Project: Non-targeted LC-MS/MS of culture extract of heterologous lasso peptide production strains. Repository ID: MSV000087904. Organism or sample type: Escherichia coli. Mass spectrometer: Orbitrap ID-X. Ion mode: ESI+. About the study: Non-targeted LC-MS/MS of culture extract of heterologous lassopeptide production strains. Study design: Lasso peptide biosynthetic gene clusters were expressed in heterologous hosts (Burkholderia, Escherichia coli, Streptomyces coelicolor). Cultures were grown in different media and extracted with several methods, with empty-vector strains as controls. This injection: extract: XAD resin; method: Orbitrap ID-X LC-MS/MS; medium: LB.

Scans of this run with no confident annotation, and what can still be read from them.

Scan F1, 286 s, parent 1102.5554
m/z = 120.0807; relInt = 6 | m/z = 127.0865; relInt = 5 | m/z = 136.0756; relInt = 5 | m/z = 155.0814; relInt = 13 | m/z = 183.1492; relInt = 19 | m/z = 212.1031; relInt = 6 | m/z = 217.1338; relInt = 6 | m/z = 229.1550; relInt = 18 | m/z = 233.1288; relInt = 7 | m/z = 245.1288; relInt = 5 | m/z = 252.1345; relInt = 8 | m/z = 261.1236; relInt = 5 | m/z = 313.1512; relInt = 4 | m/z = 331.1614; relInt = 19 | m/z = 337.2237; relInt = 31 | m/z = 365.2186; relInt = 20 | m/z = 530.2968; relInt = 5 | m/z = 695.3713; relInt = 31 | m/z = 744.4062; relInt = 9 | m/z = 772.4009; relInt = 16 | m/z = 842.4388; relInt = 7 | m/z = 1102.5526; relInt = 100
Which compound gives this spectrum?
By mass alone: 155.0814 C7H11N2O2+, 136.0756 C8H10NO+, 127.0865 C6H11N2O+, 120.0807 C8H10N+. Often a marker: 136.0756 (tyrosine immonium), 120.0807 (phenylalanine immonium); isomers are possible. Formula: undetermined. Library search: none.

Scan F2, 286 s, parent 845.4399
m/z = 120.0807; relInt = 5; ion = C8H10N+ | m/z = 141.1021; relInt = 4 | m/z = 159.1128; relInt = 9; ion = C7H15N2O2+ | m/z = 169.0971; relInt = 4 | m/z = 187.1078; relInt = 6; ion = C8H15N2O3+ | m/z = 199.1077; relInt = 20; ion = C9H15N2O3+ | m/z = 217.1336; relInt = 24; ion = C13H17N2O+ | m/z = 227.1026; relInt = 39; ion = C10H15N2O4+ | m/z = 229.1183; relInt = 13; ion = C10H17N2O4+ | m/z = 245.1284; relInt = 11; ion = C14H17N2O2+ | m/z = 258.1449; relInt = 4; ion = C11H20N3O4+ | m/z = 296.1607; relInt = 4 | m/z = 316.1661; relInt = 4; ion = C17H22N3O3+ | m/z = 326.1708; relInt = 5; ion = C15H24N3O5+ | m/z = 344.1813; relInt = 100; ion = C15H26N3O6+ | m/z = 355.1972; relInt = 5 | m/z = 471.2234; relInt = 5 | m/z = 491.2489; relInt = 7 | m/z = 502.2651; relInt = 8 | m/z = 588.3015; relInt = 47 | m/z = 659.3377; relInt = 10 | m/z = 845.4368; relInt = 5; ion = precursor
Identity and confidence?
Ion C40H61N8O12+, likely [M+H]+ of C40H60N8O12; structure open. Estimated probability 0.83.
Candidates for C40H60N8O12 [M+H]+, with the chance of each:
- 12% CC(NC(=O)C(NC(=O)C(N)CO)C(C)C)C(=O)N1CCCC1C(=O)NC(Cc1ccccc1)C(=O)N1CCCC1C(=O)NC(CCC(=O)O)C(=O)NC(C(=O)O)C(C)C (in silico)
- 88% something else

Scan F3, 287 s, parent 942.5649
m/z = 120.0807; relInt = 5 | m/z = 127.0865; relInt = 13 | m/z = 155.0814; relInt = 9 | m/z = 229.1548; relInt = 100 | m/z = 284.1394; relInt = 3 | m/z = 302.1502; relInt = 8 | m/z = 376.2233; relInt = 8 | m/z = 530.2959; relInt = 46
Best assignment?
By mass alone: 155.0814 C7H11N2O2+, 127.0865 C6H11N2O+. Formula: undetermined. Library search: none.
